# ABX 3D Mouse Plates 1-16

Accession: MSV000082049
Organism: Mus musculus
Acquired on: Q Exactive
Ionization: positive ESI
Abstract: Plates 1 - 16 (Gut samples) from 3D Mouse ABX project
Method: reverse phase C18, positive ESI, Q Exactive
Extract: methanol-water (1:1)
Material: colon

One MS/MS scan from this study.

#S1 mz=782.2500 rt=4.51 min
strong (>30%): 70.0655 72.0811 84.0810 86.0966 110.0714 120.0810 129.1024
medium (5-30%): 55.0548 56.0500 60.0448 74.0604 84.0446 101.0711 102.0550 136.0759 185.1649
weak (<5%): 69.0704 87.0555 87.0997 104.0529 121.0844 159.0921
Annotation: Low-mass fragments fit 136.0759 C8H10NO+, 129.1024 C6H13N2O+, 120.0810 C8H10N+, 110.0714 C5H8N3+, 102.0550 C4H8NO2+, 101.0711 C4H9N2O+, 86.0966 C5H12N+, 84.0810 C5H10N+, 84.0446 C4H6NO+, 74.0604 C3H8NO+, 72.0811 C4H10N+, 70.0655 C4H8N+, 60.0448 C2H6NO+, 56.0500 C3H6N+, 55.0548 C4H7+. Commonly read as 136.0759 (tyrosine immonium), 120.0810 (phenylalanine immonium), 110.0714 (histidine immonium), though other structures fit. Formula: undetermined. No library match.
